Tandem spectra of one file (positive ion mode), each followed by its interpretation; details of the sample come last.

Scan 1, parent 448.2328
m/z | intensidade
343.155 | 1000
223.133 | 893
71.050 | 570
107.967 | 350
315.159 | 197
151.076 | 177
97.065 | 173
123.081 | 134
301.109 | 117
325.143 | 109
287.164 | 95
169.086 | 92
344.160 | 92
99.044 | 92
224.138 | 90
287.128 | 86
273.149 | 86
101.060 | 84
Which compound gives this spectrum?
Tentative composition C24H34NO7+. (p = 0.59). RT 5.6 min.
Assigned peaks: 343.155 C20H23O5+ | 315.159 C19H23O4+ | 301.109 C17H17O5+ | 287.164 C18H23O3+ | 287.128 C17H19O4+ | 273.149 C17H21O3+ | 223.133 C13H19O3+ | 169.086 C9H13O3+ | 151.076 C9H11O2+ | 101.060 C5H9O2+ | 99.044 C5H7O2+ | 97.065 C6H9O+ | 71.050 C4H7O+

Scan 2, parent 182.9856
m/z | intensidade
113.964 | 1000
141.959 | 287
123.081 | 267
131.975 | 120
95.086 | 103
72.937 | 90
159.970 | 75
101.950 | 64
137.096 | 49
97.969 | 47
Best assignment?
Reads as inorganic or metal-containing ion. (p = 0.80). RT 5.3 min.

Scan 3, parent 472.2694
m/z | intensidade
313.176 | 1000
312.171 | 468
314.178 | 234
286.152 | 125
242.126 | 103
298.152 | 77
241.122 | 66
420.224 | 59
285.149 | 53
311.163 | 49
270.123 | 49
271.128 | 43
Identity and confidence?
Tentative composition C27H38NO6+. This scan alone may not settle the call. Much of the strong signal is not assigned to this ion. RT 5.4 min.

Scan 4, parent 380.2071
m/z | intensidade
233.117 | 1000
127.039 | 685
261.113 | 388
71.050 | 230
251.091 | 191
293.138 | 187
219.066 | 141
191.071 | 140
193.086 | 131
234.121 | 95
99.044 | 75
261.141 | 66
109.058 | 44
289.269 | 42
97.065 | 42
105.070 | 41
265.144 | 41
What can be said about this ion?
Ion C20H30NO6+, likely [M+NH4]+ of C20H26O6; structure open. (p = 0.78). RT 5.4 min.
Assigned peaks: 293.138 C16H21O5+ | 265.144 C15H21O4+ | 261.113 C15H17O4+ | 251.091 C13H15O5+ | 233.117 C14H17O3+ | 219.066 C12H11O4+ | 193.086 C11H13O3+ | 191.071 C11H11O3+ | 127.039 C6H7O3+ | 105.070 C8H9+ | 99.044 C5H7O2+ | 97.065 C6H9O+ | 71.050 C4H7O+

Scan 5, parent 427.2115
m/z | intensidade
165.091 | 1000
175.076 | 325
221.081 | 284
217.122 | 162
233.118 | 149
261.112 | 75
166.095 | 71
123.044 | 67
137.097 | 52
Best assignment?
Ranked ion formulas (unconfirmed): C25H31O6+ 0.82. If C25H31O6+: assigned ions: 261.112 C15H17O4+, 233.118 C14H17O3+, 221.081 C12H13O4+, 217.122 C14H17O2+, 175.076 C11H11O2+, 165.091 C10H13O2+, 137.097 C9H13O+, 123.044 C7H7O2+. RT 5.6 min.

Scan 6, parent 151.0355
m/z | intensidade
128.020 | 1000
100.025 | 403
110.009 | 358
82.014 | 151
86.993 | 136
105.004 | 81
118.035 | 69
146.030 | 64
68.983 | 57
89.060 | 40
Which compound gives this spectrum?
Probably not a sample metabolite as such: magnesium adduct ion, MgC5H7N2O2+. (p = 0.79). RT 5.8 min.

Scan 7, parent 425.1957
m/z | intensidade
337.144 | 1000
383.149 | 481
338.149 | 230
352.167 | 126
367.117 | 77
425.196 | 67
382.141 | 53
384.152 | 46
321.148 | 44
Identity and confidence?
Tentative composition C25H29O6+. (p = 0.62). RT 5.2 min.
Assigned peaks: 425.196 C25H29O6+ precursor | 383.149 C22H23O6+ | 367.117 C21H19O6+ | 352.167 C22H24O4+• | 337.144 C21H21O4+ | 321.148 C21H21O3+

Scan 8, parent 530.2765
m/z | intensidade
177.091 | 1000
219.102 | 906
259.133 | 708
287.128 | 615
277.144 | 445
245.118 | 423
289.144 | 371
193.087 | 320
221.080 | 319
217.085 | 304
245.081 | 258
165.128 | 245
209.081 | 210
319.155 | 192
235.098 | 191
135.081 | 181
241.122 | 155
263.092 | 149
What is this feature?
Low-mass fragments fit 165.128 C11H17O+, 135.081 C9H11O+. RT 5.6 min.

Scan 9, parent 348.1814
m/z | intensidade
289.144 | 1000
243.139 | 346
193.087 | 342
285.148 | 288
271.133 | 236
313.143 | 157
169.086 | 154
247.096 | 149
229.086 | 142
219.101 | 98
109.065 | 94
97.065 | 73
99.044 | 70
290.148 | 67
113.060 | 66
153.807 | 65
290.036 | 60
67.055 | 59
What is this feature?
Ion C19H26NO5+, likely [M+NH4]+ of C19H22O5; structure open. (p = 0.87). RT 5.1 min.
Assigned peaks: 313.143 C19H21O4+ | 289.144 C17H21O4+ | 271.133 C17H19O3+ | 247.096 C14H15O4+ | 243.139 C16H19O2+ | 229.086 C14H13O3+ | 219.101 C13H15O3+ | 193.087 C11H13O3+ | 169.086 C9H13O3+ | 113.060 C6H9O2+ | 109.065 C7H9O+ | 99.044 C5H7O2+ | 97.065 C6H9O+ | 67.055 C5H7+

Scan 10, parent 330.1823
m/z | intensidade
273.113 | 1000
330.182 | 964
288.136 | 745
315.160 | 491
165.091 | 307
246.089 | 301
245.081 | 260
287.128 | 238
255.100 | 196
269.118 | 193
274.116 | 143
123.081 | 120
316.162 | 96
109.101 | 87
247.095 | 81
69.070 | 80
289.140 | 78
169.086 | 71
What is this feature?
Reads as metal adduct ion. (p = 0.51). RT 5.2 min.

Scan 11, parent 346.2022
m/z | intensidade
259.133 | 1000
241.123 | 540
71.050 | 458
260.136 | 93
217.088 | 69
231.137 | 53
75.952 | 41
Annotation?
Tentative composition C20H28NO4+. (p = 0.62). RT 5.7 min.
Possible structures for C20H24O4 [M+NH4]+ (probability): (4-butanoyloxy-2,3-dimethylnaphthalen-1-yl) butanoate, CCCC(=O)Oc1c(C)c(C)c(OC(=O)CCC)c2ccccc12 7% | Cc1c(C)c(OC(=O)C(C)C)c2ccccc2c1OC(=O)C(C)C 6% | CCc1cc(OC(=O)C(C)C)c2ccccc2c1OC(=O)C(C)C 3% | other 84%
Assigned peaks: 259.133 C16H19O3+ | 241.123 C16H17O2+ | 71.050 C4H7O+

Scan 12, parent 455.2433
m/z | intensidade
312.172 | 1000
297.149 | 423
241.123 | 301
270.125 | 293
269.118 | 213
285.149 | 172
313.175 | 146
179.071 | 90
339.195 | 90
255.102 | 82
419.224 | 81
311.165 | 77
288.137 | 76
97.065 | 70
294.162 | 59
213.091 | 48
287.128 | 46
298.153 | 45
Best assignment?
Tentative composition C27H35O6+. (p = 0.55). RT 5.5 min.
Assigned peaks: 419.224 C27H31O4+ | 339.195 C22H27O3+ | 312.172 C20H24O3+• | 311.165 C20H23O3+ | 297.149 C19H21O3+ | 287.128 C17H19O4+ | 285.149 C18H21O3+ | 270.125 C17H18O3+• | 269.118 C17H17O3+ | 255.102 C16H15O3+ | 241.123 C16H17O2+ | 213.091 C14H13O2+ | 179.071 C10H11O3+ | 97.065 C6H9O+

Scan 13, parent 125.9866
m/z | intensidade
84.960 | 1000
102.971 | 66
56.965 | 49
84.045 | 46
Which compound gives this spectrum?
Probably not a sample metabolite as such: calcium adduct ion, CaC3H4NO2+. (p = 0.65). RT 5.7 min.

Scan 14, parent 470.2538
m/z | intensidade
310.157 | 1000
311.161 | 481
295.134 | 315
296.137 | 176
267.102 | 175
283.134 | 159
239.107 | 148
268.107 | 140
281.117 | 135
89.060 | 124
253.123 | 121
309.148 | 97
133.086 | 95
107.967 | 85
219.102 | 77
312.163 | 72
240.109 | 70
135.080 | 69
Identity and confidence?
Tentative composition C27H36NO6+. This spectrum alone may not be enough to confirm it. (p = 0.64). RT 5.3 min.
Assigned peaks: 310.157 C20H22O3+• | 309.148 C20H21O3+ | 295.134 C19H19O3+ | 283.134 C18H19O3+ | 281.117 C18H17O3+ | 267.102 C17H15O3+ | 253.123 C17H17O2+ | 239.107 C16H15O2+ | 219.102 C13H15O3+ | 135.080 C9H11O+

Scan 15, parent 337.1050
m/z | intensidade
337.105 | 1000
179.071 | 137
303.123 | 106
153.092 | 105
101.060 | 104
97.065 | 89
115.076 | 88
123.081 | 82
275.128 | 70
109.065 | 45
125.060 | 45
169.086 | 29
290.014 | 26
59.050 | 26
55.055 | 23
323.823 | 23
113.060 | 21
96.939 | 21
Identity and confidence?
Tentative composition C18H18NaO5+. This scan alone may not settle the call. (p = 0.90). RT 5.3 min.
Possible structures for C18H18O5 [M+Na]+ (probability): [1-(4-methoxyphenyl)-1-oxopropan-2-yl] 2-phenoxyacetate, COc1ccc(C(=O)C(C)OC(=O)COc2ccccc2)cc1 12% | 4-[(E)-2-(3,4,5-trimethoxyphenyl)ethenyl]benzoic acid, COc1cc(C=Cc2ccc(C(=O)O)cc2)cc(OC)c1OC 4% | O=C(O)CC1COc2cc(OCCOc3ccccc3)ccc21 4% | other 80%
Assigned peaks: 337.105 C18H18NaO5+ precursor | 179.071 C10H11O3+ | 169.086 C9H13O3+ | 153.092 C9H13O2+ | 125.060 C7H9O2+ | 115.076 C6H11O2+ | 113.060 C6H9O2+ | 109.065 C7H9O+ | 101.060 C5H9O2+ | 97.065 C6H9O+ | 59.050 C3H7O+ | 55.055 C4H7+

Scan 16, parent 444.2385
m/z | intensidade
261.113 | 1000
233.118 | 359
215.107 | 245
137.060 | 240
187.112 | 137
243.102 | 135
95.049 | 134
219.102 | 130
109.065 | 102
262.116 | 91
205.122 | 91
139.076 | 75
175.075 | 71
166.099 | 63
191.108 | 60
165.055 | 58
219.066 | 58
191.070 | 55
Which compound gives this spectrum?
Ion C25H34NO6+, likely [M+NH4]+ of C25H30O6; structure open. (p = 0.85). RT 5.5 min.
Assigned peaks: 261.113 C15H17O4+ | 243.102 C15H15O3+ | 233.118 C14H17O3+ | 219.102 C13H15O3+ | 219.066 C12H11O4+ | 215.107 C14H15O2+ | 205.122 C13H17O2+ | 191.108 C12H15O2+ | 191.070 C11H11O3+ | 187.112 C13H15O+ | 175.075 C11H11O2+ | 165.055 C9H9O3+ | 139.076 C8H11O2+ | 137.060 C8H9O2+ | 109.065 C7H9O+ | 95.049 C6H7O+

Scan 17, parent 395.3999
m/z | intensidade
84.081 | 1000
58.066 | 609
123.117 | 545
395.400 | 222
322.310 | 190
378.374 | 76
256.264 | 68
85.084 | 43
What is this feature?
[M+H]+ of C25H50N2O; probably N-(2,2,6,6-tetramethylpiperidin-4-yl)hexadecanamide, CCCCCCCCCCCCCCCC(=O)NC1CC(C)(C)NC(C)(C)C1 or a near isomer. Likely class: Fatty Acyls. (p = 0.71). RT 5.8 min.
Possible structures for C25H50N2O [M+H]+ (probability): N-(2,2,6,6-tetramethylpiperidin-4-yl)hexadecanamide, CCCCCCCCCCCCCCCC(=O)NC1CC(C)(C)NC(C)(C)C1 71% | other 29%
Assigned peaks: 395.400 C25H51N2O+ precursor | 378.374 C25H48NO+ | 322.310 C21H40NO+ | 256.264 C16H34NO+ | 123.117 C9H15+ | 84.081 C5H10N+ | 58.066 C3H8N+

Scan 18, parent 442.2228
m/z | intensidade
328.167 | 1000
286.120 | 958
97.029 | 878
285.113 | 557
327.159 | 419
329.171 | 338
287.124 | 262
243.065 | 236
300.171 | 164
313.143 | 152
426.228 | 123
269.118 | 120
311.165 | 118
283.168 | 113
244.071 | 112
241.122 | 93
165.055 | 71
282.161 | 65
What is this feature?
Ion C25H32NO6+, likely [M+NH4]+ of C25H28O6; structure open. (p = 0.90). RT 5.8 min.
Assigned peaks: 328.167 C20H24O4+• | 327.159 C20H23O4+ | 311.165 C20H23O3+ | 286.120 C17H18O4+• | 285.113 C17H17O4+ | 269.118 C17H17O3+ | 243.065 C14H11O4+ | 165.055 C9H9O3+ | 97.029 C5H5O2+

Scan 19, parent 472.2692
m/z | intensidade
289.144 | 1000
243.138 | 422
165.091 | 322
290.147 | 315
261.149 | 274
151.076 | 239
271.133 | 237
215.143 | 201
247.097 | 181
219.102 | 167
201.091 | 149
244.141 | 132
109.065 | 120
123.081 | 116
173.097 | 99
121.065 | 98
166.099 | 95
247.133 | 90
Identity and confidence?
Ion C27H38NO6+, likely [M+NH4]+ of C27H34O6; structure open. (p = 0.88). RT 5.9 min.
Assigned peaks: 289.144 C17H21O4+ | 271.133 C17H19O3+ | 261.149 C16H21O3+ | 247.133 C15H19O3+ | 247.097 C14H15O4+ | 243.138 C16H19O2+ | 219.102 C13H15O3+ | 215.143 C15H19O+ | 201.091 C13H13O2+ | 173.097 C12H13O+ | 165.091 C10H13O2+ | 151.076 C9H11O2+ | 121.065 C8H9O+ | 109.065 C7H9O+

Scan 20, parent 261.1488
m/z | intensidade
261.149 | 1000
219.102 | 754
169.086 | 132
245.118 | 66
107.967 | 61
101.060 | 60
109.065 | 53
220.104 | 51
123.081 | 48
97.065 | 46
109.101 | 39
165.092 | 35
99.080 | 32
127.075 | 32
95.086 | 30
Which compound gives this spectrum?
Ion C16H21O3+, likely [M+H]+ of C16H20O3; structure open. (p = 0.86). RT 5.2 min.
Assigned peaks: 261.149 C16H21O3+ precursor | 245.118 C15H17O3+ | 219.102 C13H15O3+ | 169.086 C9H13O3+ | 165.092 C10H13O2+ | 127.075 C7H11O2+ | 109.101 C8H13+ | 109.065 C7H9O+ | 101.060 C5H9O2+ | 99.080 C6H11O+ | 97.065 C6H9O+ | 95.086 C7H11+

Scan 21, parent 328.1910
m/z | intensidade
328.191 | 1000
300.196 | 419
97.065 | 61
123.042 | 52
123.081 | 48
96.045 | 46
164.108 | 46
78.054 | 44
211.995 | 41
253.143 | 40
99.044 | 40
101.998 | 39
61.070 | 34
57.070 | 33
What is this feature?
Tentative composition C20H26NO3+. (p = 0.82). RT 5.3 min.
Assigned peaks: 328.191 C20H26NO3+ precursor | 300.196 C19H26NO2+ | 164.108 C10H14NO+ | 99.044 C5H7O2+ | 97.065 C6H9O+ | 96.045 C5H6NO+ | 78.054 C2H8NO2+ | 57.070 C4H9+

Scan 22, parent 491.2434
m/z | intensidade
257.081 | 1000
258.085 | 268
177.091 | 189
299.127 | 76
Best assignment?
Ion C30H35O6+, likely [M+H]+ of C30H34O6; structure open. (p = 0.75). RT 5.8 min.
Assigned peaks: 257.081 C15H13O4+ | 177.091 C11H13O2+

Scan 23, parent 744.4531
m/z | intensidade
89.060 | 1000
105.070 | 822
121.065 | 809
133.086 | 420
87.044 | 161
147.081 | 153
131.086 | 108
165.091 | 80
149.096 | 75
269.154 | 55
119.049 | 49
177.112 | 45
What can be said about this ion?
Ion C38H66NO13+, likely [M+NH4]+ of C38H62O13; structure open. (p = 0.88). RT 5.1 min.
Assigned peaks: 269.154 C18H21O2+ | 165.091 C10H13O2+ | 149.096 C10H13O+ | 147.081 C10H11O+ | 133.086 C6H13O3+ | 131.086 C10H11+ | 121.065 C8H9O+ | 119.049 C8H7O+ | 105.070 C8H9+ | 89.060 C4H9O2+ | 87.044 C4H7O2+

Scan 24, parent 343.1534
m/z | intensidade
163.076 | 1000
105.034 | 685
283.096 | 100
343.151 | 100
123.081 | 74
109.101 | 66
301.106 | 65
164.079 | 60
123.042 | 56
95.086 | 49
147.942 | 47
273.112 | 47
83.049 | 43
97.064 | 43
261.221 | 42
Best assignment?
[M+H]+ of C20H22O5; best candidate, uncertain: Di(propylene glycol) dibenzoate, CC(COCC(C)OC(=O)c1ccccc1)OC(=O)c1ccccc1. (p = 0.57). RT 5.3 min.
Possible structures for C20H22O5 [M+H]+ (probability): Di(propylene glycol) dibenzoate, CC(COCC(C)OC(=O)c1ccccc1)OC(=O)c1ccccc1 57% | 2-(2-benzoyloxypropoxy)propyl benzoate, CC(COC(=O)c1ccccc1)OCC(C)OC(=O)c1ccccc1 12% | 3-(3-benzoyloxypropoxy)propyl benzoate, O=C(OCCCOCCCOC(=O)c1ccccc1)c1ccccc1 3% | other 28%
Assigned peaks: 343.151 C20H23O5+ precursor | 283.096 C17H15O4+ | 163.076 C10H11O2+ | 109.101 C8H13+ | 105.034 C7H5O+ | 97.064 C6H9O+ | 95.086 C7H11+ | 83.049 C5H7O+

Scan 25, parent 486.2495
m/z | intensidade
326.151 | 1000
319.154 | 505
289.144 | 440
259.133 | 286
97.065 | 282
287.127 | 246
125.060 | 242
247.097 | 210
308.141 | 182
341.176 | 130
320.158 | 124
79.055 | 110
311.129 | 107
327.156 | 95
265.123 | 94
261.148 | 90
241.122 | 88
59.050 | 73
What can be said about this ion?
Low-mass fragments fit 125.060 C7H9O2+, 97.065 C6H9O+, 79.055 C6H7+, 59.050 C3H7O+. RT 5.7 min.

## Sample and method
Organism or sample type: Homo sapiens
Mass spectrometer: Q Exactive
Method: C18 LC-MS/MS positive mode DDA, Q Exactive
Treatment: peroxymonosulfate bleaching
Material: tooth crown (enamel and dentin)
Study: phase 3 300 human teeth samples
Accession: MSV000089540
